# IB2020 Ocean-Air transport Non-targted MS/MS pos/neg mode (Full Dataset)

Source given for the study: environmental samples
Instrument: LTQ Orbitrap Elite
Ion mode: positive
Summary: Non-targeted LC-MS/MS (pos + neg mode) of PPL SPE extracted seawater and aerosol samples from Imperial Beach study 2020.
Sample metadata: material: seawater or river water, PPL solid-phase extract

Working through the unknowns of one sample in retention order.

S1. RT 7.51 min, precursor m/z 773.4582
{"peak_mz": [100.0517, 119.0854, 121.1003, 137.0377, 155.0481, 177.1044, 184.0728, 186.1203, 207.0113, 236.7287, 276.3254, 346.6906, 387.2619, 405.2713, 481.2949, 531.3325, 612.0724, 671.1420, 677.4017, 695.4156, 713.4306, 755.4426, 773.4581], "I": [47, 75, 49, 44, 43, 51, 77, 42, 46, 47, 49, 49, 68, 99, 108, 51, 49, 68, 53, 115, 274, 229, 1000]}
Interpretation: By mass alone: 121.1003 C9H13+, 119.0854 C9H11+.

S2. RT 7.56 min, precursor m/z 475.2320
{"peak_mz": [89.0593, 107.0851, 109.0638, 109.1008, 123.1160, 124.9992, 133.0854, 133.1008, 135.0799, 135.1163, 147.1160, 149.0591, 149.0948, 151.0748, 159.1157, 161.0954, 163.0742, 163.1112, 169.0253, 175.1114, 187.1107, 187.1469, 203.1062, 205.1216, 207.1371, 215.1053, 227.1423, 245.1157, 288.2879, 347.1812, 411.2142, 415.2101, 431.2017, 457.2133, 457.2703, 475.2301], "I": [140, 102, 136, 121, 100, 159, 144, 118, 135, 119, 106, 130, 151, 103, 97, 112, 120, 122, 165, 124, 118, 96, 116, 94, 92, 104, 96, 102, 133, 97, 107, 93, 103, 194, 138, 1000], "assignment": ["C4H9O2+", "C8H11+", "C7H9O+", "C8H13+", "C9H15+", "", "C6H13O3+", "C10H13+", "C9H11O+", "C10H15+", "C11H15+", "C9H9O2+", "C10H13O+", "C9H11O2+", "C12H15+", "C11H13O+", "C10H11O2+", "C11H15O+", "", "C12H15O+", "C13H15O+", "C14H19+", "C13H15O2+", "C13H17O2+", "C13H19O2+", "C14H15O2+", "C16H19O+", "C15H17O3+", "", "", "C25H31O5+ loss of CH2O2 + H2O", "C24H31O6+ loss of C2H4O2", "", "", "", "C26H35O8+ precursor"]}
Interpretation: Ion formula probably C26H35O8+.

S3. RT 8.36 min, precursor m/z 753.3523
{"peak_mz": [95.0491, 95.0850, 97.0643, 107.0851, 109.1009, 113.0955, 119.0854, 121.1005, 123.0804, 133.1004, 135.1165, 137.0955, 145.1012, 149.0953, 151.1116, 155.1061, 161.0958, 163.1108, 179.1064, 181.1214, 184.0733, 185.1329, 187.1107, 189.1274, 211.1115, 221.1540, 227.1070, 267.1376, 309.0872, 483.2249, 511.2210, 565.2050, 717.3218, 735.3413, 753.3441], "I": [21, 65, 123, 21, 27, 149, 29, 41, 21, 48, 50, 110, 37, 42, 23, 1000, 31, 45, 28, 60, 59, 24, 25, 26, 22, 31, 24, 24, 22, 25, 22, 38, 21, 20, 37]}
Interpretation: By mass alone: 155.1061 C9H15O2+, 137.0955 C9H13O+, 113.0955 C7H13O+, 97.0643 C6H9O+, 95.0850 C7H11+.

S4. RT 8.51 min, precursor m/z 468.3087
{"peak_mz": [184.0728, 456.9968], "I": [1000, 53], "assignment": ["C5H15NO4P+", ""]}
Interpretation: Composition C22H47NO7P+; not identified further. This scan alone may not settle the call.

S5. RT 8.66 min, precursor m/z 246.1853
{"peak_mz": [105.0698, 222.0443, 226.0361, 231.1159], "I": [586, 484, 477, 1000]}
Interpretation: Ion formula probably C16H24NO+.

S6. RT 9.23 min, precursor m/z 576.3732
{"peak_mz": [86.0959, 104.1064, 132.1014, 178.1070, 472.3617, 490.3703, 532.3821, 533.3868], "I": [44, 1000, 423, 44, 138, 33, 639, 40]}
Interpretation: Mass differences fit CO2 to 532.3821. Formula candidates: C29H54NO10+ (score 0.65, explains 79%). Under C29H54NO10+: fragment formulas: 532.3821 C28H54NO8+, 472.3617 C26H50NO6+, 178.1070 C7H16NO4+, 132.1014 C6H14NO2+, 104.1064 C5H14NO+, 86.0959 C5H12N+.

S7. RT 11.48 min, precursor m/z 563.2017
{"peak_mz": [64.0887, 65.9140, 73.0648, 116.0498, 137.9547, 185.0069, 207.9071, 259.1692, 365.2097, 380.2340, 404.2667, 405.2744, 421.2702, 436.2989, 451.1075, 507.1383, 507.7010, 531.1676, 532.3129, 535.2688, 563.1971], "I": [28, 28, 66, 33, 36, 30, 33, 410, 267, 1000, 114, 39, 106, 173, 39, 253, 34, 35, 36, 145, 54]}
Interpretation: Mass differences fit C4H8 to 507.1383. By mass alone: 73.0648 C4H9O+.
